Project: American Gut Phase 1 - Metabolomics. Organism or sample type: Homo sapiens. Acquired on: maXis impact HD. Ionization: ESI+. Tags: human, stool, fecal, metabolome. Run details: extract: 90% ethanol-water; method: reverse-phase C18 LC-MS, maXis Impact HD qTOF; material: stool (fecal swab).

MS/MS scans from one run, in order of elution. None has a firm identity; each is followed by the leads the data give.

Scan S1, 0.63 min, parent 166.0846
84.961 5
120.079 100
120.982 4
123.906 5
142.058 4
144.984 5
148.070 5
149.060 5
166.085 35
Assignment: Best ion formula, uncertain: C7H13NNaO2+. This scan alone may not settle the call.

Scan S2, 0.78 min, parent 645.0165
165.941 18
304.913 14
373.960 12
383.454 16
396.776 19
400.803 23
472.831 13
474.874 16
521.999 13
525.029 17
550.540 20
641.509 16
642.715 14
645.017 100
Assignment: Likely inorganic or metal-containing ion.

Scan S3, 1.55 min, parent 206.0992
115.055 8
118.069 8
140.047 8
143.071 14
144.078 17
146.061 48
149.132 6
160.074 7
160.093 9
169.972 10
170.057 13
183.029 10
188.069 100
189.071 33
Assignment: No formula scored well. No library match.

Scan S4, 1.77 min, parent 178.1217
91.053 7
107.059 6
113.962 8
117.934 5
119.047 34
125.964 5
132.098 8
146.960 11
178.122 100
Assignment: The ion is C11H16NO+. This scan alone may not settle the call.

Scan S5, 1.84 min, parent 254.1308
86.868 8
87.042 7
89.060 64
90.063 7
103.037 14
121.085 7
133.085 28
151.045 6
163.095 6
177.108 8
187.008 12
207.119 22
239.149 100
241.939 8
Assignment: No formula scored well. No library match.

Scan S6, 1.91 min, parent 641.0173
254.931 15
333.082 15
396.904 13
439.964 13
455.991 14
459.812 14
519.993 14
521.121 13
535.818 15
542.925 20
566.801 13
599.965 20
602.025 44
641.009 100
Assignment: Likely inorganic or metal-containing ion.

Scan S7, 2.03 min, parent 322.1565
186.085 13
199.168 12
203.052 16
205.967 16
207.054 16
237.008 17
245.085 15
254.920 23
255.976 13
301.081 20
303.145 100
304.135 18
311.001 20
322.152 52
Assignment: Best ion formula, uncertain: C19H20N3O2+. This scan alone may not settle the call.

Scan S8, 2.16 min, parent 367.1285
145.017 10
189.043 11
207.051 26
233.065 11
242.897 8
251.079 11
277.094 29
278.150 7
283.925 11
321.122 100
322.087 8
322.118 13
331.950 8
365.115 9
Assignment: Likely formula C20H18N2O5 ([M+H]+, ion C20H19N2O5+).
Annotated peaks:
207.051: C10H9NO4+•
251.079: C12H13NO5+•
277.094: C14H15NO5+•
321.122: C19H17N2O3+

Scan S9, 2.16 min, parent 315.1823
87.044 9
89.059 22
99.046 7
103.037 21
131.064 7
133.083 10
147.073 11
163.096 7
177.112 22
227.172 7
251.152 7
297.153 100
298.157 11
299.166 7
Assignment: By mass alone: 89.059 C4H9O2+, 87.044 C4H7O2+. No formula scored well. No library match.

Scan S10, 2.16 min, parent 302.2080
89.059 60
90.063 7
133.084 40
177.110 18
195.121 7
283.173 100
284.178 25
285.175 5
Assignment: Reads as magnesium adduct ion (MgC16H31O2Na+).

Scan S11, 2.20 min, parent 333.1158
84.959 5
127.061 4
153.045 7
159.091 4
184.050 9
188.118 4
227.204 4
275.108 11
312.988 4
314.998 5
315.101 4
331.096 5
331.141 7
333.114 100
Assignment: Best ion formula, uncertain: C12H22NaO9+. This scan alone may not settle the call.

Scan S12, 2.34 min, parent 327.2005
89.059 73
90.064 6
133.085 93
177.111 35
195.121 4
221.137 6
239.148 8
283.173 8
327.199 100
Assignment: The ion is C14H31O8+. Likely class: Organooxygen compounds.
Annotated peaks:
89.059: C4H9O2+
177.111: C8H17O4+
195.121: C8H19O5+
221.137: C10H21O5+
239.148: C10H23O6+
283.173: C12H27O7+
327.199: C14H31O8+ precursor

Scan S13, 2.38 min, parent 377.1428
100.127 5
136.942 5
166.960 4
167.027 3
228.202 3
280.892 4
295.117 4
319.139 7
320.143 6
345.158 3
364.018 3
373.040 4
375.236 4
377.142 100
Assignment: Best ion formula, uncertain: C14H26NaO10+. This scan alone may not settle the call.

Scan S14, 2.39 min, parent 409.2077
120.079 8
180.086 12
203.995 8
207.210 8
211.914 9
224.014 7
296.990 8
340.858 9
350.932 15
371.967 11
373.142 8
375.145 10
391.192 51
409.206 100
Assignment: Best ion formula, uncertain: C19H29N4O6+. This spectrum alone may not be enough to confirm it.

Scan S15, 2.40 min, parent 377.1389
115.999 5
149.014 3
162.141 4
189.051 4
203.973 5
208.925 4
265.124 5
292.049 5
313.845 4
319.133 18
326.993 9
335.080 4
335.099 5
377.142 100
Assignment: Best ion formula, uncertain: C14H26NaO10+. This scan alone may not settle the call.

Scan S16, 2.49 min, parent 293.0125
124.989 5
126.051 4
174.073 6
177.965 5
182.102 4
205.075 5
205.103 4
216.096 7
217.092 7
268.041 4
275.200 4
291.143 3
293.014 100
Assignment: Best ion formula, uncertain: C9H10N4NaO2S2+. This scan alone may not settle the call.

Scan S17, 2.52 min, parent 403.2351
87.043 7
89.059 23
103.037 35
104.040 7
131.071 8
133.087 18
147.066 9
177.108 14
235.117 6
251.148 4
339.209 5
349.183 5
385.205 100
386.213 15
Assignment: Reads as magnesium adduct ion (MgC14H36N4O6Na+).

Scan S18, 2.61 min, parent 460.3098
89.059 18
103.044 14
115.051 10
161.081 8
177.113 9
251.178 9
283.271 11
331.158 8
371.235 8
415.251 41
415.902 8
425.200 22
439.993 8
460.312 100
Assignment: Neutral losses: C2H7N to 415.251. By mass alone: 89.059 C4H9O2+. No formula scored well. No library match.

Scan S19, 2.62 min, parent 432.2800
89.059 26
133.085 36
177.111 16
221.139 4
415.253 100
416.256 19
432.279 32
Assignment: [M+NH4]+ of C18H38O10, probably Nonaethylene glycol, OCCOCCOCCOCCOCCOCCOCCOCCOCCO.
Ranked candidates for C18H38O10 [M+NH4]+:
0.87 Nonaethylene glycol, OCCOCCOCCOCCOCCOCCOCCOCCOCCO
0.13 something else
Annotated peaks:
89.059: C4H9O2+ (*CCOCCO)
133.085: C6H13O3+ (*CCOCCOCCO)
221.139: C10H21O5+ (*CCOCCOCCOCCOCCO)
415.253: C18H39O10+
432.279: C18H42NO10+ precursor

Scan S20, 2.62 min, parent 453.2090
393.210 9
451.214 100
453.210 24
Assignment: The ion is C18H38KO10+. This ion alone may not settle the call. Some main peaks are unassigned, so the spectrum may be mixed.

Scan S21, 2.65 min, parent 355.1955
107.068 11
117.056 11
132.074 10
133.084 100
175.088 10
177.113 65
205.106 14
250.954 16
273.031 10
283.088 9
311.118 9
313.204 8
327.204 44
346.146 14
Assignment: Best ion formula, uncertain: C15H31O9+. Some main peaks are unassigned, so the spectrum may be mixed.

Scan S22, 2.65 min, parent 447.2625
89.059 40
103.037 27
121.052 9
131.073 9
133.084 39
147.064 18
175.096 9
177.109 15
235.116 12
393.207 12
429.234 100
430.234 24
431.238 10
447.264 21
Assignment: Neutral losses: NH3 to 430.234. By mass alone: 89.059 C4H9O2+. No formula scored well. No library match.

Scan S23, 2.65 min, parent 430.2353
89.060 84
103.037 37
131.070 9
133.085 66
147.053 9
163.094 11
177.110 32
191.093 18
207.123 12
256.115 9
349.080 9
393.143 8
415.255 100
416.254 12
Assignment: By mass alone: 131.070 C6H11O3+, 89.060 C4H9O2+. No formula scored well. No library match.

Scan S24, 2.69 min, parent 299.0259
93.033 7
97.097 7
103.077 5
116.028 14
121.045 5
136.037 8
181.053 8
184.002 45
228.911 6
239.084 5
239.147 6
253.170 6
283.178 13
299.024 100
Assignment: Best ion formula, uncertain: C10H11N4O3S2+.
Ranked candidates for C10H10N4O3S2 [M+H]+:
0.11 Cc1nnc(NS(=O)(=O)c2ccc(NC=O)cc2)s1 (in silico)
0.89 something else
Annotated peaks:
93.033: C6H5O+
116.028: C3H6N3S+
136.037: C5H4N4O+•
181.053: C7H9N4S+
184.002: C8H8OS2+•
299.024: C10H11N4O3S2+ precursor

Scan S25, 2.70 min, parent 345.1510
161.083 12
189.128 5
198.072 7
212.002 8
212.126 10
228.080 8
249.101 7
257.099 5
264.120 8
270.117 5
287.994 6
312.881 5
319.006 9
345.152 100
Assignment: Best ion formula, uncertain: C14H26NaO8+. This ion alone may not settle the call.

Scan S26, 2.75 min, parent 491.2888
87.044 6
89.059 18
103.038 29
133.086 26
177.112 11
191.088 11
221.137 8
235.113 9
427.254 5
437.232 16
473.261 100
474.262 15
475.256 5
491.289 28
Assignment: Best ion formula, uncertain: C28H44O5P+. This spectrum alone may not be enough to confirm it.

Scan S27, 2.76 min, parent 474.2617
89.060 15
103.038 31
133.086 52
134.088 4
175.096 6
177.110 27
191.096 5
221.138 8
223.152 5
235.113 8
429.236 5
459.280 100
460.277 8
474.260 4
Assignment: By mass alone: 103.038 C4H7O3+, 89.060 C4H9O2+. No formula scored well. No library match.

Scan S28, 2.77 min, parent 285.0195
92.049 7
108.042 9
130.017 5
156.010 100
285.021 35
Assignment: Tentatively Sulfachloropyridazine, Nc1ccc(S(=O)(=O)Nc2ccc(Cl)nn2)cc1 (C10H9ClN4O2S, [M+H]+). This scan alone may not settle the call.
Ranked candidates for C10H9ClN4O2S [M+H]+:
0.54 Sulfachloropyridazine, Nc1ccc(S(=O)(=O)Nc2ccc(Cl)nn2)cc1
0.32 Sulfaclozine, Nc1ccc(S(=O)(=O)Nc2cncc(Cl)n2)cc1
0.14 something else
Annotated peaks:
92.049: C6H6N+
156.010: C4H4N4OS+•
285.021: C10H10ClN4O2S+ precursor

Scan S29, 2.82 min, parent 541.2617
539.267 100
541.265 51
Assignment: Best ion formula, uncertain: C22H46KO12+. This ion alone may not settle the call. Some main peaks are unassigned, so the spectrum may be mixed.
